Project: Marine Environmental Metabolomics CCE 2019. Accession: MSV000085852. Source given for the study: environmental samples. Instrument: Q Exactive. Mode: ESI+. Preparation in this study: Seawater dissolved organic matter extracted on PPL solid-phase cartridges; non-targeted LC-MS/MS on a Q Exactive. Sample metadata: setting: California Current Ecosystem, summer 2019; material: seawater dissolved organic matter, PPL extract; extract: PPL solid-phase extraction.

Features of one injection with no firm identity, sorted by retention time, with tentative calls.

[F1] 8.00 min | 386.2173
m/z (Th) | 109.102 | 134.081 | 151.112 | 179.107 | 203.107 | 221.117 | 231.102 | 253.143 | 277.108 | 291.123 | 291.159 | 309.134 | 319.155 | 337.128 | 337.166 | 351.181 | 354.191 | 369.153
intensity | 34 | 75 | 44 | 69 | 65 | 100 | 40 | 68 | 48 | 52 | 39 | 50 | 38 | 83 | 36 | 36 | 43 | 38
Tentative composition C19H32NO7+. Estimated probability 0.83.
Fragment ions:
- 354.191: C18H28NO6+ (loss of CH4O)
- 351.181: C19H27O6+ (loss of H2O + NH3)
- 337.166: C18H25O6+ (loss of CH7NO)
- 319.155: C18H23O5+ (loss of CH9NO2)
- 309.134: C16H21O6+ (loss of C3H11NO)
- 291.159: C17H23O4+ (loss of C2H9NO3)
- 291.123: C16H19O5+ (loss of C3H13NO2)
- 253.143: C14H21O4+
- 221.117: C13H17O3+
- 203.107: C13H15O2+
- 179.107: C11H15O2+
- 151.112: C10H15O+
- 134.081: C5H12NO3+
- 109.102: C8H13+

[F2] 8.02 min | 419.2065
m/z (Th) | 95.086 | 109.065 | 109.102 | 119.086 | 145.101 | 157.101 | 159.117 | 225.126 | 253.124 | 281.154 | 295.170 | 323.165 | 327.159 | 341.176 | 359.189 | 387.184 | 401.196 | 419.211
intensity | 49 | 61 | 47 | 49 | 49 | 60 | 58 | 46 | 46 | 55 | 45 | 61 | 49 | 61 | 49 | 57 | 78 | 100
Ion formula C23H31O7+; adduct and structure open. Estimated probability 1.00.
Fragment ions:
- 419.211: precursor
- 341.176: C21H25O4+ (loss of C2H6O3)
- 327.159: C20H23O4+ (loss of C3H8O3)
- 323.165: C21H23O3+ (loss of C2H8O4)
- 295.170: C20H23O2+
- 281.154: C19H21O2+
- 253.124: C17H17O2+
- 159.117: C12H15+
- 157.101: C12H13+
- 145.101: C11H13+
- 119.086: C9H11+
- 109.102: C8H13+
- 109.065: C7H9O+
- 95.086: C7H11+

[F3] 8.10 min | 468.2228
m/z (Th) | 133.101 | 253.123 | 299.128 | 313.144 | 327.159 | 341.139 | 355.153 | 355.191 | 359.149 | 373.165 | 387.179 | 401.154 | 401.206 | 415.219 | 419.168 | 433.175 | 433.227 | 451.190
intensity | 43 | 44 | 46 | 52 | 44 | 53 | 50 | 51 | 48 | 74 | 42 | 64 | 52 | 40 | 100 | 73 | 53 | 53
Ion formula C23H34NO9+; adduct and structure open. Estimated probability 1.00.
Fragment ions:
- 401.206: C19H31NO8+•
- 373.165: C21H25O6+ (loss of C2H9NO3)
- 359.149: C20H23O6+
- 355.191: C22H27O4+
- 341.139: C20H21O5+
- 327.159: C20H23O4+
- 253.123: C17H17O2+
- 133.101: C10H13+

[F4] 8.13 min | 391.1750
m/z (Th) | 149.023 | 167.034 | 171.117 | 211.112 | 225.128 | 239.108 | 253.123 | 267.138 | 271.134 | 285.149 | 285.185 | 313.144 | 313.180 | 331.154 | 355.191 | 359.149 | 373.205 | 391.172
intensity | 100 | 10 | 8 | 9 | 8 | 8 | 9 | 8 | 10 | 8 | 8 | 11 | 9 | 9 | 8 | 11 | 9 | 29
C21H27O7+; most likely C21H26O7 as [M+H]+. No structure assigned. Estimated probability 0.78.
Fragment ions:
- 359.149: C20H23O6+ (loss of CH4O)
- 331.154: C19H23O5+ (loss of C2H4O2)
- 313.180: C20H25O3+ (loss of CH2O4)
- 313.144: C19H21O4+ (loss of C2H6O3)
- 285.185: C19H25O2+
- 285.149: C18H21O3+
- 271.134: C17H19O3+
- 267.138: C18H19O2+
- 253.123: C17H17O2+
- 239.108: C16H15O2+
- 225.128: C16H17O+
- 211.112: C15H15O+
- 171.117: C13H15+
- 167.034: C8H7O4+
- 149.023: C8H5O3+

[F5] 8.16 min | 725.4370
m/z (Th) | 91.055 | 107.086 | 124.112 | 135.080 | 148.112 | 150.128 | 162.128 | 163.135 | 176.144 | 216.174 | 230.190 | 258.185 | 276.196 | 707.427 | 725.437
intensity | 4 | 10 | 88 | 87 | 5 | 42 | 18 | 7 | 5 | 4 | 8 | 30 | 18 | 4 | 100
Low-mass fragments fit 162.128 C11H16N+, 150.128 C10H16N+, 148.112 C10H14N+, 124.112 C8H14N+, 107.086 C8H11+. Candidate ion formulas, none certain: C41H61N2O9+ (score 0.45, explains 97%). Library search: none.

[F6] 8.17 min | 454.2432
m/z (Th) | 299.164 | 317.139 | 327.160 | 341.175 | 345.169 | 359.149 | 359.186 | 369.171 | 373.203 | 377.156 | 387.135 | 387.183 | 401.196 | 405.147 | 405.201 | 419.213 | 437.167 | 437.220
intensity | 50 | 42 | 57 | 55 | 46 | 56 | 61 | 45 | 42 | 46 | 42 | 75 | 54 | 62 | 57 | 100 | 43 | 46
C23H36NO8+; most likely C23H32O8 as [M+NH4]+. No structure assigned.

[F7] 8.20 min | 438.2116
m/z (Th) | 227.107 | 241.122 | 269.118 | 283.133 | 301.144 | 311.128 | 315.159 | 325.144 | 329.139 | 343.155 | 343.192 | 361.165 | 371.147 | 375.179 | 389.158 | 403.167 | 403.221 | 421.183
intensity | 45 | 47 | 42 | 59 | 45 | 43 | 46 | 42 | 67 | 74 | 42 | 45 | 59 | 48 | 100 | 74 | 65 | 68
C22H32NO8+; most likely C22H28O8 as [M+NH4]+. No structure assigned. Estimated probability 0.97.
Fragment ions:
- 361.165: C20H25O6+ (loss of C2H7NO2)
- 343.192: C21H27O4+ (loss of CH5NO4)
- 343.155: C20H23O5+ (loss of C2H9NO3)
- 329.139: C19H21O5+
- 325.144: C20H21O4+
- 315.159: C19H23O4+
- 311.128: C19H19O4+
- 301.144: C18H21O4+
- 241.122: C16H17O2+
- 227.107: C15H15O2+

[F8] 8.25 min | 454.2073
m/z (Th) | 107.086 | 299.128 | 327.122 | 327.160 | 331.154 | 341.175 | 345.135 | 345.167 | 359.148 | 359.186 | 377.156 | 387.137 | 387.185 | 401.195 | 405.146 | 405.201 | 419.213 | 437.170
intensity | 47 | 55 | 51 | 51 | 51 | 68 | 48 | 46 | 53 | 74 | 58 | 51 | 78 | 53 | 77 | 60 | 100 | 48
C22H32NO9+; most likely C22H28O9 as [M+NH4]+. No structure assigned. Estimated probability 0.94.
Fragment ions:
- 359.186: C21H27O5+ (loss of CH5NO4)
- 345.135: C19H21O6+
- 341.175: C21H25O4+
- 331.154: C19H23O5+
- 327.160: C20H23O4+
- 107.086: C8H11+

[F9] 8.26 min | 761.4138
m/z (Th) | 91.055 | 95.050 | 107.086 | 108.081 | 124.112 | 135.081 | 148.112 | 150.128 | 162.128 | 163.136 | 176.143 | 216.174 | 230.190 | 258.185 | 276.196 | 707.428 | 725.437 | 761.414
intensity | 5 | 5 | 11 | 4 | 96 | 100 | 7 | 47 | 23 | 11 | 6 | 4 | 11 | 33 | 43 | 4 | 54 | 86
Precursor loses HCl to 725.437. Low-mass fragments fit 162.128 C11H16N+, 150.128 C10H16N+, 148.112 C10H14N+, 124.112 C8H14N+, 107.086 C8H11+, 91.055 C7H7+. Formula: undetermined. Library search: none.

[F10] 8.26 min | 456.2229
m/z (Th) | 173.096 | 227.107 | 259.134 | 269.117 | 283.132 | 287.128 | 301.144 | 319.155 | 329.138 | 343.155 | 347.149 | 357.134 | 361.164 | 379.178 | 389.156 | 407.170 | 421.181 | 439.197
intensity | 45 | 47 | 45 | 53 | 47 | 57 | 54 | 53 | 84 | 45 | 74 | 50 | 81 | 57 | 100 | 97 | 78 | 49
Ion formula C22H34NO9+; adduct and structure open. Estimated probability 1.00.
Fragment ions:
- 439.197: C22H31O9+ (loss of NH3)
- 361.164: C20H25O6+ (loss of C2H9NO3)
- 357.134: C20H21O6+ (loss of C2H13NO3)
- 347.149: C19H23O6+
- 343.155: C20H23O5+
- 329.138: C19H21O5+
- 319.155: C18H23O5+
- 259.134: C16H19O3+
- 227.107: C15H15O2+

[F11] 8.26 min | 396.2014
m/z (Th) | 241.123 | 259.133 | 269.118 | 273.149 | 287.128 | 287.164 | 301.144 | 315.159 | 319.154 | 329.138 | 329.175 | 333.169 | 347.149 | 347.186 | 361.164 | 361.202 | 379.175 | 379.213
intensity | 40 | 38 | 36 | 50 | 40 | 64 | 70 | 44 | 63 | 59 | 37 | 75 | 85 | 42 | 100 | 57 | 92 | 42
C20H30NO7+; most likely C20H26O7 as [M+NH4]+. No structure assigned. Estimated probability 0.96.
Fragment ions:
- 347.149: C19H23O6+ (loss of CH7NO)
- 329.138: C19H21O5+ (loss of CH9NO2)
- 319.154: C18H23O5+ (loss of C2H7NO2)
- 315.159: C19H23O4+ (loss of CH7NO3)
- 301.144: C18H21O4+ (loss of C2H9NO3)
- 287.164: C18H23O3+
- 287.128: C17H19O4+
- 273.149: C17H21O3+
- 269.118: C17H17O3+
- 259.133: C16H19O3+

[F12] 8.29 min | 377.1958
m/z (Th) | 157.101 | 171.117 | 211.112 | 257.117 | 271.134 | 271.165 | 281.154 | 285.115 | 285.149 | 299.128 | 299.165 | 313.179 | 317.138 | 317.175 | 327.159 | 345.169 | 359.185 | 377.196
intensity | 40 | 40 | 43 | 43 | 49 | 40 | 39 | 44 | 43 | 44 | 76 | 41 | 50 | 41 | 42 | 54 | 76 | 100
C21H29O6+; most likely C21H28O6 as [M+H]+. No structure assigned. Estimated probability 0.88.
Fragment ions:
- 377.196: precursor
- 327.159: C20H23O4+ (loss of CH6O2)
- 317.175: C19H25O4+ (loss of C2H4O2)
- 317.138: C18H21O5+ (loss of C3H8O)
- 299.165: C19H23O3+ (loss of C2H6O3)
- 299.128: C18H19O4+ (loss of C3H10O2)
- 285.149: C18H21O3+ (loss of C3H8O3)
- 281.154: C19H21O2+ (loss of C2H8O4)
- 271.134: C17H19O3+
- 257.117: C16H17O3+
- 211.112: C15H15O+
- 171.117: C13H15+
- 157.101: C12H13+

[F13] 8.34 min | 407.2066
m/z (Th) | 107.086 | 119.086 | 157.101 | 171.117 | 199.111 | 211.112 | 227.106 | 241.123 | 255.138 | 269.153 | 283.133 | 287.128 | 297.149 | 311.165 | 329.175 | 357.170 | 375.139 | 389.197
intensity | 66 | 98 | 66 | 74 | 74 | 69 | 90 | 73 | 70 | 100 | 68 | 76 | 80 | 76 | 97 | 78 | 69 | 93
C22H31O7+; most likely C22H30O7 as [M+H]+. No structure assigned. Likely class: Prenol lipids. Estimated probability 0.91.
Fragment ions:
- 389.197: C22H29O6+ (loss of H2O)
- 357.170: C21H25O5+ (loss of CH6O2)
- 329.175: C20H25O4+ (loss of C2H6O3)
- 311.165: C20H23O3+ (loss of C2H8O4)
- 297.149: C19H21O3+
- 287.128: C17H19O4+
- 255.138: C17H19O2+
- 241.123: C16H17O2+
- 211.112: C15H15O+
- 171.117: C13H15+
- 157.101: C12H13+
- 119.086: C9H11+
- 107.086: C8H11+

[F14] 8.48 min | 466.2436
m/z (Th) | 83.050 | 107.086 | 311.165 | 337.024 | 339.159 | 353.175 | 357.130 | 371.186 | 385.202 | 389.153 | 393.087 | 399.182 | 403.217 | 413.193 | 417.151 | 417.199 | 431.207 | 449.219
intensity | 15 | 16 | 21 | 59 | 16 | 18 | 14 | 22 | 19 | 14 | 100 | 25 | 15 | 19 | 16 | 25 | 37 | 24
C24H36NO8+; most likely C24H32O8 as [M+NH4]+. No structure assigned.

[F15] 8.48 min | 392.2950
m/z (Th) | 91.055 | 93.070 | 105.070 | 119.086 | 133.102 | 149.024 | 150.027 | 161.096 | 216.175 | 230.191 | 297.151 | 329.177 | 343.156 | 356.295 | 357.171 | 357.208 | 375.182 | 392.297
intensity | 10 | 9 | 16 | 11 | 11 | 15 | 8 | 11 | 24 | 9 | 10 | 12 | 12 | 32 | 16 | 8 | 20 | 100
Tentative composition C27H38NO+.
